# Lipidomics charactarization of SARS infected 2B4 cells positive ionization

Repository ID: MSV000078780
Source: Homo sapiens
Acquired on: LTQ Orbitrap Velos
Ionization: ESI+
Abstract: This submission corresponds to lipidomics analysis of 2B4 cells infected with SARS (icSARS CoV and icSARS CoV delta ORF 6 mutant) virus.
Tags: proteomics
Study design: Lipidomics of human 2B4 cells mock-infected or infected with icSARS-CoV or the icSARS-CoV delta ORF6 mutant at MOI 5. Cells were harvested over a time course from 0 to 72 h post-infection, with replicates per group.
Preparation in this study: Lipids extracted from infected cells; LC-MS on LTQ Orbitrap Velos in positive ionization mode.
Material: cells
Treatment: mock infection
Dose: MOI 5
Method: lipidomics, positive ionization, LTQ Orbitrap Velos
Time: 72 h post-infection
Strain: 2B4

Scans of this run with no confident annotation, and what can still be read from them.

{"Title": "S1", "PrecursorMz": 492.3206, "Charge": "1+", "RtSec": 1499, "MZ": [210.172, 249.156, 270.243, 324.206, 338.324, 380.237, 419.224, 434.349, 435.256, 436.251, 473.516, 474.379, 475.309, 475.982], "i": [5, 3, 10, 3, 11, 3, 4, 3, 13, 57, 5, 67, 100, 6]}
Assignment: Best ion formula, uncertain: C28H47NO4P+. Another ion of the same compound would help confirm this. Much of the strong signal is not assigned to this ion.

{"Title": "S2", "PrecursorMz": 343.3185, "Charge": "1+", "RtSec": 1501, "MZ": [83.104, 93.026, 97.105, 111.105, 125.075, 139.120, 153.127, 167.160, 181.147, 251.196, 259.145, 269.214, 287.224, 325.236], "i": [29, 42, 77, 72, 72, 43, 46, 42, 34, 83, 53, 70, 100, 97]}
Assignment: Best ion formula, uncertain: C21H43O3+. Much of the strong signal is not assigned to this ion.

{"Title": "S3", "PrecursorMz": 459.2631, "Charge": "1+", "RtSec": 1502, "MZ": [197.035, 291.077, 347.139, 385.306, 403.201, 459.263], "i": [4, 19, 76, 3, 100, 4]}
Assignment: Best ion formula, uncertain: C27H40O4P+. Estimated probability 0.54.
Annotated peaks: 291.077 C15H16O4P+; 347.139 C19H24O4P+; 403.201 C23H32O4P+ loss of C4H8; 459.263 C27H40O4P+ (precursor)

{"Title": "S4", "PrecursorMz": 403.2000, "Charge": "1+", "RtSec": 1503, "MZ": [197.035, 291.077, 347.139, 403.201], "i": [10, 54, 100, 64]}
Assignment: Best ion formula, uncertain: C23H32O4P+. Estimated probability 0.60.
Possible structures for C23H31O4P [M+H]+ (probability): Cc1cc2c(c(C(C)(C)C)c1)OP(=O)(O)Oc1c(cc(C)cc1C(C)(C)C)C2, p=0.31; something else, p=0.69
Annotated peaks: 197.035 C9H10O3P+; 291.077 C15H16O4P+; 347.139 C19H24O4P+ loss of C4H8; 403.201 C23H32O4P+ (precursor)

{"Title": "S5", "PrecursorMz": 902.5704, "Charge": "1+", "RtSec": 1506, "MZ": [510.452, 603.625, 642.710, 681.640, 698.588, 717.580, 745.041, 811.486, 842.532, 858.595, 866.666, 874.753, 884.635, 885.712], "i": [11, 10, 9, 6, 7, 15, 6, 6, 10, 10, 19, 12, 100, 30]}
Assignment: Best ion formula, uncertain: C47H85NO13P+. Another ion of the same compound would help confirm this. Much of the strong signal is not assigned to this ion.

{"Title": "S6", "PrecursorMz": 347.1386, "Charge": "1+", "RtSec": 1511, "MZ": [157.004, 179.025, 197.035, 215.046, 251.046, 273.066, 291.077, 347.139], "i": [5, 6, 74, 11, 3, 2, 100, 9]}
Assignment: Neutral losses: C4H8 to 291.077. Formula candidates: C19H24O4P+ (score 0.79, explains 100%); C20H24ClO3+ (score 0.11, explains 100%). Top candidate: [M+H]+ of C19H23O4P. If C19H24O4P+: main product ions: 291.077 C15H16O4P+, 215.046 C9H12O4P+, 197.035 C9H10O3P+, 157.004 C6H6O3P+.

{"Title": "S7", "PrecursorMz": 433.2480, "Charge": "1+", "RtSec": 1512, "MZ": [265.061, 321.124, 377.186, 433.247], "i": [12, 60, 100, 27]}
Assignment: Likely formula C25H37O4P ([M+H]+, ion C25H38O4P+). Estimated probability 0.84.
Annotated peaks: 265.061 C13H14O4P+; 321.124 C17H22O4P+; 377.186 C21H30O4P+ loss of C4H8; 433.247 C25H38O4P+ (precursor)

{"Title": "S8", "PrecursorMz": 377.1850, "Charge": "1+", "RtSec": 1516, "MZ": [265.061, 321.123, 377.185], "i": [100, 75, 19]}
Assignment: Best ion formula, uncertain: C21H30O4P+. Estimated probability 0.65.
Possible structures for C21H29O4P [M+H]+ (probability): bis(4-tert-butylphenyl) methyl phosphate, COP(=O)(Oc1ccc(C(C)(C)C)cc1)Oc1ccc(C(C)(C)C)cc1, p=0.21; bis(2-tert-butylphenyl) methyl phosphate, COP(=O)(Oc1ccccc1C(C)(C)C)Oc1ccccc1C(C)(C)C, p=0.04; something else, p=0.75
Annotated peaks: 265.061 C13H14O4P+; 321.123 C17H22O4P+ loss of C4H8; 377.185 C21H30O4P+ (precursor)

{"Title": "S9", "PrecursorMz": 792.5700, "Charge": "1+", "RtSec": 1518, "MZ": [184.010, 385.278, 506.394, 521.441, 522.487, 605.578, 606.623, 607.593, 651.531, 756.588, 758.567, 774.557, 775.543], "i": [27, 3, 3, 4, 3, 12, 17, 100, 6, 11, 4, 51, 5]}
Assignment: Ion formula C42H83NO10P+; adduct and structure open. A better scan would help confirm this. Estimated probability 0.94.
Annotated peaks: 651.531 C36H76O7P+; 775.543 C42H80O10P+ loss of NH3

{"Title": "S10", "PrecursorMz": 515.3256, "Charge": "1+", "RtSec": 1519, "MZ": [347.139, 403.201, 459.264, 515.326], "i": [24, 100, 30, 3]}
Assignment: Likely formula C31H47O4P ([M+H]+, ion C31H48O4P+). Estimated probability 0.85.
Annotated peaks: 347.139 C19H24O4P+; 403.201 C23H32O4P+; 459.264 C27H40O4P+ loss of C4H8; 515.326 C31H48O4P+ (precursor)

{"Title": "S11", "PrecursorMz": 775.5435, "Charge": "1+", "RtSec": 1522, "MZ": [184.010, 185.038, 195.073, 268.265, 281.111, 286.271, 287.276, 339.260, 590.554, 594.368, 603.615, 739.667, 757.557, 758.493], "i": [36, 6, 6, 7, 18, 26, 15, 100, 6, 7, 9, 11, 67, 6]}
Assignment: Best ion formula, uncertain: C42H80O10P+. A better scan would help confirm this. Much of the strong signal is not assigned to this ion.

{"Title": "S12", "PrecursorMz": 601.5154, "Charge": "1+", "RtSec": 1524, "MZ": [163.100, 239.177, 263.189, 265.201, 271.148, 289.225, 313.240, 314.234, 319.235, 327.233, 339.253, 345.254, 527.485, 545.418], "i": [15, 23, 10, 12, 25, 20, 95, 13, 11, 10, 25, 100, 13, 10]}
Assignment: Ion formula C39H69O4+; adduct and structure open. A better scan would help confirm this.

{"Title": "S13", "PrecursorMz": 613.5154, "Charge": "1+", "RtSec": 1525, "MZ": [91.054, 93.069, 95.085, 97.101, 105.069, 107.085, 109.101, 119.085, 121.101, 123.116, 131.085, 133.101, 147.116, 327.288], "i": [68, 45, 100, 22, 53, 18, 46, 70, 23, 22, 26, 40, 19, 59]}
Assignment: Best ion formula, uncertain: C40H69O4+.
Annotated peaks: 91.054 C7H7+; 93.069 C7H9+; 95.085 C7H11+; 97.101 C7H13+; 105.069 C8H9+; 107.085 C8H11+; 109.101 C8H13+; 119.085 C9H11+; 121.101 C9H13+; 123.116 C9H15+; 131.085 C10H11+; 133.101 C10H13+; 147.116 C11H15+; 327.288 C20H39O3+

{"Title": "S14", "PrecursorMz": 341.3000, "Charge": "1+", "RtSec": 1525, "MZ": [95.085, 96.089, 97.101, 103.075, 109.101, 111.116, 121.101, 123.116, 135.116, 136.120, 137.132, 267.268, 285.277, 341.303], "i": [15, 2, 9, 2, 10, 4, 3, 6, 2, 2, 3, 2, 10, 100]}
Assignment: Fragments with one fitting formula: 137.132 C10H17+, 135.116 C10H15+, 123.116 C9H15+, 121.101 C9H13+, 111.116 C8H15+, 109.101 C8H13+, 103.075 C5H11O2+, 97.101 C7H13+, 95.085 C7H11+.

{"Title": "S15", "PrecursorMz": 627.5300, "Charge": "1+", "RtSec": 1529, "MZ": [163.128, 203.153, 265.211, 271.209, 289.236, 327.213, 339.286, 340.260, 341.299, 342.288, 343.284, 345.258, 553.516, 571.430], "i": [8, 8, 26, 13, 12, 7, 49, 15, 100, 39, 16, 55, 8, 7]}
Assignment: Ion formula C41H71O4+; adduct and structure open. A better scan would help confirm this. Much of the strong signal is not assigned to this ion.

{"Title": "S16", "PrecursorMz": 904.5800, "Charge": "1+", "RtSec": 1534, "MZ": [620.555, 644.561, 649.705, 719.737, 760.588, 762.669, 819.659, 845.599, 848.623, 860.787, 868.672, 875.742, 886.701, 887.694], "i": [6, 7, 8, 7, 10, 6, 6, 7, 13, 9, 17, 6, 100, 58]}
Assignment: Best ion formula, uncertain: C47H85NO13P+. What was isolated is the M+2 isotope of that ion.

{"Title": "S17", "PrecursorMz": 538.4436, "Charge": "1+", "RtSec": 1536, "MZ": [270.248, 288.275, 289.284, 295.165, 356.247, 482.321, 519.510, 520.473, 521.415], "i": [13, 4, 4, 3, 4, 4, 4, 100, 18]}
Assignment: Best ion formula, uncertain: C32H60NO5+. A better scan would help confirm this.

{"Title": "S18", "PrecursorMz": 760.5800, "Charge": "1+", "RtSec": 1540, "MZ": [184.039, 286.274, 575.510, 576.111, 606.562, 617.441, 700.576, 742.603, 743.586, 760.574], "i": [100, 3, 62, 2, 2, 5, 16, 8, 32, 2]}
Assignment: Likely formula C42H82NO8P ([M+H]+, ion C42H83NO8P+). Estimated probability 0.85.
Annotated peaks: 184.039 C11H6NO2+; 760.574 C42H83NO8P+ (precursor)

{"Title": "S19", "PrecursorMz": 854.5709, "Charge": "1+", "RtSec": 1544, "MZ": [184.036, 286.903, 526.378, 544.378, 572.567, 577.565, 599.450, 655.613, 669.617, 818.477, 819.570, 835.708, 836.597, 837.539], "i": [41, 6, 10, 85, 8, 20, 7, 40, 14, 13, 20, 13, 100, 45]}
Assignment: Best ion formula, uncertain: C43H85NO13P+. A better scan would help confirm this.

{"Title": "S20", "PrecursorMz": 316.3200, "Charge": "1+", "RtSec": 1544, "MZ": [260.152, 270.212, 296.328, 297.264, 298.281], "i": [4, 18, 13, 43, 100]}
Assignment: Best ion formula, uncertain: C19H42NO2+. A better scan would help confirm this.

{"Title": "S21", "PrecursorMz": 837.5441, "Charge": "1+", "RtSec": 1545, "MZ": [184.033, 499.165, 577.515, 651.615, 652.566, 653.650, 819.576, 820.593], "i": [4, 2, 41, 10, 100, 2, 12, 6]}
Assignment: Best ion formula, uncertain: C43H82O13P+. Another ion of the same compound would help confirm this.

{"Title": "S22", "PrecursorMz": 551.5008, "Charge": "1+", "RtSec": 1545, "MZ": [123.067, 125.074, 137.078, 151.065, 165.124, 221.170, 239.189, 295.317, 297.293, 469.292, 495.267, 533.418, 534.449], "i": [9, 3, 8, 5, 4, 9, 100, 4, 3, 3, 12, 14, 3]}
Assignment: Ion formula C35H67O4+; adduct and structure open. A better scan would help confirm this.

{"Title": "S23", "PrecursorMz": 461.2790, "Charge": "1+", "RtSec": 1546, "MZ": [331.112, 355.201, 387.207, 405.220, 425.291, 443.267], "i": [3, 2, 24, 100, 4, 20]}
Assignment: Formula candidates: C26H41N2O3S+ (score 0.14, explains 67%).

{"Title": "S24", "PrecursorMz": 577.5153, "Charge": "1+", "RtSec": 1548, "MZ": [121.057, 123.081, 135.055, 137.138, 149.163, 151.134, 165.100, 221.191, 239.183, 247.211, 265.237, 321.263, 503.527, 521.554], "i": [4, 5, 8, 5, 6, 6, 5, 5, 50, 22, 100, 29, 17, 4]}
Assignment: Ion formula C37H69O4+; adduct and structure open. A better scan would help confirm this. Much of the strong signal is not assigned to this ion.

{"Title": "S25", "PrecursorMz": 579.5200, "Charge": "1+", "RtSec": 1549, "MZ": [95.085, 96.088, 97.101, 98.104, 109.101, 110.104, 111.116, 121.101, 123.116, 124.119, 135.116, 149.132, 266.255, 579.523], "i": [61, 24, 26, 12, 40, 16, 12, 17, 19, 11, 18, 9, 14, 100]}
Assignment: Fragments with one fitting formula: 149.132 C11H17+, 135.116 C10H15+, 123.116 C9H15+, 121.101 C9H13+, 111.116 C8H15+, 109.101 C8H13+, 97.101 C7H13+, 95.085 C7H11+.

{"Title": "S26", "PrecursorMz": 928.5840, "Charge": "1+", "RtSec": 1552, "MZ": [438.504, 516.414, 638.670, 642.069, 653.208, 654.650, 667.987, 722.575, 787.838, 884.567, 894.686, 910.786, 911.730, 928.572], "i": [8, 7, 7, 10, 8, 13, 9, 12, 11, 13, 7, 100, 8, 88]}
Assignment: Best ion formula, uncertain: C49H87NO13P+. A better scan would help confirm this.

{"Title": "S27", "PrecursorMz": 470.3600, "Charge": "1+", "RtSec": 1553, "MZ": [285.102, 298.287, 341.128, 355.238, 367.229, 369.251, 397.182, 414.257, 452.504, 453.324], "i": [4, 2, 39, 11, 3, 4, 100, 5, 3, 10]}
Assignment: Ion formula C30H48NO3+; adduct and structure open. A better scan would help confirm this. Much of the strong signal is not assigned to this ion.

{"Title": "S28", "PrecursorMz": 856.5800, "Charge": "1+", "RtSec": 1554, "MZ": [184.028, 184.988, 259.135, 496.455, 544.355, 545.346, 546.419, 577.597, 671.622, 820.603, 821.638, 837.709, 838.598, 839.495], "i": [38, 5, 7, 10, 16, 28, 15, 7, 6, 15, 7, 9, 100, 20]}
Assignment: Best ion formula, uncertain: C50H83NO8P+.

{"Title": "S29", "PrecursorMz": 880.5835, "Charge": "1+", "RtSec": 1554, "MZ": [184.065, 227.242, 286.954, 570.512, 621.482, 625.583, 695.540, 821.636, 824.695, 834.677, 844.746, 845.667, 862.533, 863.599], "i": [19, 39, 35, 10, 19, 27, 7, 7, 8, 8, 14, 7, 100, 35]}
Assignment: Best ion formula, uncertain: C45H87NO13P+. A better scan would help confirm this. Much of the strong signal is not assigned to this ion.
